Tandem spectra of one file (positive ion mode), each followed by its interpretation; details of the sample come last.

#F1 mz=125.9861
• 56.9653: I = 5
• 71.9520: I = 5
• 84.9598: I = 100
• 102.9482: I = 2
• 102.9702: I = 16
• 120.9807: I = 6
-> Probably not a sample metabolite as such: calcium adduct ion, CaC3H4NO2+. Elutes at 330 s.

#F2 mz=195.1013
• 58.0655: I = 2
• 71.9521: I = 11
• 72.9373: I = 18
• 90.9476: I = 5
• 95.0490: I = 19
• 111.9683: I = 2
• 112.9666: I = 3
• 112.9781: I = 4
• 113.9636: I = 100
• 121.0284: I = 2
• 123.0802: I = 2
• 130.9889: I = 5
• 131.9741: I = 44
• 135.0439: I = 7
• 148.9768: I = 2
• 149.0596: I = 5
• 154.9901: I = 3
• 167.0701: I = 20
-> Likely formula C11H14O3 ([M+H]+, ion C11H15O3+). Much of the strong signal is not assigned to this ion. Elutes at 332 s.

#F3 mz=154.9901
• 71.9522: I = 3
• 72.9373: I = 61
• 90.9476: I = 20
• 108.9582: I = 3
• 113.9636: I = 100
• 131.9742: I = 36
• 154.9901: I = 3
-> Likely inorganic or metal-containing ion. Elutes at 334 s.

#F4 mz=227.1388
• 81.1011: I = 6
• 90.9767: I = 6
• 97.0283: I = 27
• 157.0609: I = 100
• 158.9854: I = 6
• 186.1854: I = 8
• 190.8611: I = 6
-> Likely formula C11H18N2O3 ([M+H]+, ion C11H19N2O3+). Elutes at 335 s.
Candidates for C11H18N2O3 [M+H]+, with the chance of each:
- Amobarbital, CCC1(CCC(C)C)C(=O)N=C(O)NC1=O, p=11%
- not listed, p=89%
Fragment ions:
- 157.0609: C6H9N2O3+ (loss of C5H10)
- 97.0283: C5H5O2+

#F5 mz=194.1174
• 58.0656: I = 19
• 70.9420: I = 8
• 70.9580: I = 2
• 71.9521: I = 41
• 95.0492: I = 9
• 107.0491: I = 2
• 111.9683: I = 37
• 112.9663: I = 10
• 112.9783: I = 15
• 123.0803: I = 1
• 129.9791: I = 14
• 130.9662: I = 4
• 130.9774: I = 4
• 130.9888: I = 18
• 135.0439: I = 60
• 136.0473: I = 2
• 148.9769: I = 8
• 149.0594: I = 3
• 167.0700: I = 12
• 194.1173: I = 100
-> Likely formula C11H16NO2 ([M]+, ion C11H16NO2+). Elutes at 335 s.

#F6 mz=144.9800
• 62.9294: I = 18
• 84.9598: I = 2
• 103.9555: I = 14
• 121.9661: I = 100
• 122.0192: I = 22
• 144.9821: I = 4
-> Likely inorganic or metal-containing ion. Elutes at 340 s.

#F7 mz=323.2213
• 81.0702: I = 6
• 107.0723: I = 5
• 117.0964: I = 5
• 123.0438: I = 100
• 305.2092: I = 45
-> Likely formula C19H30O4 ([M+H]+, ion C19H31O4+). Elutes at 342 s.
Candidates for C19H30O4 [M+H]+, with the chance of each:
- 1-(3,5-dihydroxyphenyl)-12-hydroxytridecan-2-one, CC(O)CCCCCCCCCC(=O)Cc1cc(O)cc(O)c1, p=24%
- 13-(3,5-dihydroxyphenyl)-12-hydroxytridecan-6-one, CCCCCC(=O)CCCCCC(O)Cc1cc(O)cc(O)c1, p=7%
- not listed, p=69%
Fragment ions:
- 123.0438: C7H7O2+
- 81.0702: C6H9+

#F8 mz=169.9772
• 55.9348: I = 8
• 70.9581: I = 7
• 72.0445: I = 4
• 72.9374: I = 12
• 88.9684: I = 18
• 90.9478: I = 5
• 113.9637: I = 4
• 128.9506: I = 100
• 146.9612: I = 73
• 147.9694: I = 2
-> Likely inorganic or metal-containing ion. Elutes at 343 s.

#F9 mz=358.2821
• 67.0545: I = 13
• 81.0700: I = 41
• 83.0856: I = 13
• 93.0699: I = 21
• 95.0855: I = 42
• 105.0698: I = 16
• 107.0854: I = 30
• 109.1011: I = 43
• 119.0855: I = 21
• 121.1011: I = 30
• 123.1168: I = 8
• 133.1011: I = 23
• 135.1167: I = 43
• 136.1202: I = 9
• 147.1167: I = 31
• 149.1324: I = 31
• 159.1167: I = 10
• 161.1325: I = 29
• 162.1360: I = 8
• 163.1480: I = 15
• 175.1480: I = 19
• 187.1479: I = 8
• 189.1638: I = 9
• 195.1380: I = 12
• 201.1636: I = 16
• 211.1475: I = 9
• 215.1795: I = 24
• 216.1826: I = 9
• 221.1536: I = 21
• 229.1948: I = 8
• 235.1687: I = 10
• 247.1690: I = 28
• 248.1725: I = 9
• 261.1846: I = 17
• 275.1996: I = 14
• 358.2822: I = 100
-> Fragments with one fitting formula: 163.1480 C12H19+, 161.1325 C12H17+, 149.1324 C11H17+, 147.1167 C11H15+, 135.1167 C10H15+, 133.1011 C10H13+, 123.1168 C9H15+, 121.1011 C9H13+, 119.0855 C9H11+, 109.1011 C8H13+, 107.0854 C8H11+, 105.0698 C8H9+, 95.0855 C7H11+, 93.0699 C7H9+, 83.0856 C6H11+, 81.0700 C6H9+, 67.0545 C5H7+. No formula scored well. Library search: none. Elutes at 346 s.

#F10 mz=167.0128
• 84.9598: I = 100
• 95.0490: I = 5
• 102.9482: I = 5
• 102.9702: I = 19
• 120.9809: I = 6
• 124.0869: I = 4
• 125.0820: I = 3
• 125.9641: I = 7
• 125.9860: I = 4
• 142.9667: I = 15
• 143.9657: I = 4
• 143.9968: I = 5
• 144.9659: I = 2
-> Likely inorganic or metal-containing ion. Elutes at 348 s.

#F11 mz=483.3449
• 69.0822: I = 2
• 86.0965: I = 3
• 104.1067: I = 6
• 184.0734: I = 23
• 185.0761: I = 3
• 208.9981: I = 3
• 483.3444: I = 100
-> Fragments with one fitting formula: 104.1067 C5H14NO+, 86.0965 C5H12N+. Possible markers: 104.1067 (choline). No formula scored well. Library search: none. Elutes at 351 s.

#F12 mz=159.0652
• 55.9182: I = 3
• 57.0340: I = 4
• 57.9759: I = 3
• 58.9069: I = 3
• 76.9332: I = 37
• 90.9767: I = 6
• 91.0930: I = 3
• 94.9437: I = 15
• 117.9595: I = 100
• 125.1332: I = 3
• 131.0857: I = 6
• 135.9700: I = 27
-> Likely inorganic or metal-containing ion. Elutes at 352 s.

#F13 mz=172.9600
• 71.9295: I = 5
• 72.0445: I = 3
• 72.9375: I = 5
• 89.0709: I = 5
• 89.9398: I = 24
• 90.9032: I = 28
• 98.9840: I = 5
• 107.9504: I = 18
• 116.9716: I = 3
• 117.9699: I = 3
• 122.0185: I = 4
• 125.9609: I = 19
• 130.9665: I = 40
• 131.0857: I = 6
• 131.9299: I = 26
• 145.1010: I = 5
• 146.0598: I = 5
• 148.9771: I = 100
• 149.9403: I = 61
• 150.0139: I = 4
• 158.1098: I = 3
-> Likely inorganic or metal-containing ion. Elutes at 352 s.

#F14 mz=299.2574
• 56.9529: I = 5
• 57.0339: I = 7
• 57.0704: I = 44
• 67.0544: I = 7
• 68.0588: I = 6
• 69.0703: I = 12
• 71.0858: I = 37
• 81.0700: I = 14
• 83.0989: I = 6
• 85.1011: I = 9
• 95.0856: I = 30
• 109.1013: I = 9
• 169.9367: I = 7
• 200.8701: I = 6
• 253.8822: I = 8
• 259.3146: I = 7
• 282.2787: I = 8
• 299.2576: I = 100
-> Probably MG 15:0, C18H36O4, as [M+H-H2O]+. Elutes at 355 s.
Fragment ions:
- 299.2576: C18H35O3+ (precursor)
- 109.1013: C8H13+
- 95.0856: C7H11+
- 85.1011: C6H13+
- 81.0700: C6H9+
- 71.0858: C5H11+
- 69.0703: C5H9+
- 67.0544: C5H7+
- 57.0704: C4H9+
- 57.0339: C3H5O+

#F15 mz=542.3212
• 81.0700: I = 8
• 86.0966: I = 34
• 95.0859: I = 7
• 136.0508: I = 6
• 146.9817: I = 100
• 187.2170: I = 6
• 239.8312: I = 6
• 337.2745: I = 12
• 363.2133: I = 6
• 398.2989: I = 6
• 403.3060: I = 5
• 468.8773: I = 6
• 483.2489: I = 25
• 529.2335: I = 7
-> Likely formula C26H50NO7P ([M+Na]+, ion C26H50NNaO7P+). Likely class: Glycerophospholipids. Elutes at 357 s.
Fragment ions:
- 483.2489: C23H41NaO7P+ (loss of C3H9N)
- 337.2745: C21H37O3+
- 146.9817: C2H5NaO4P+
- 95.0859: C7H11+
- 86.0966: C5H12N+
- 81.0700: C6H9+

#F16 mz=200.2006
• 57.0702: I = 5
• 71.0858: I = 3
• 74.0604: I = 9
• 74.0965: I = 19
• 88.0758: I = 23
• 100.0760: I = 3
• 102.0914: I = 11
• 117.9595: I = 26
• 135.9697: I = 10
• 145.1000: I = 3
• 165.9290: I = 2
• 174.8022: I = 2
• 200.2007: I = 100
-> Likely formula C12H25NO ([M+H]+, ion C12H26NO+). Elutes at 358 s.
Candidates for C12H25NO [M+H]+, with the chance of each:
- N,N-diethyloctanamide, CCCCCCCC(=O)N(CC)CC, p=9%
- Dodecanamide, CCCCCCCCCCCC(N)=O, p=7%
- not listed, p=84%
Fragment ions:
- 200.2007: C12H26NO+ (precursor)
- 102.0914: C5H12NO+ (loss of C7H14)
- 100.0760: C5H10NO+
- 88.0758: C4H10NO+
- 74.0965: C4H12N+
- 74.0604: C3H8NO+
- 71.0858: C5H11+
- 57.0702: C4H9+

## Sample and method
Sample origin: Rattus norvegicus
Instrument: Q Exactive
Material: cecum
Setting: site NY
Extract: 50% MeOH
Method: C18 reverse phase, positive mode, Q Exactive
Study: CMI - SEED - Cecum Metabolomics
MassIVE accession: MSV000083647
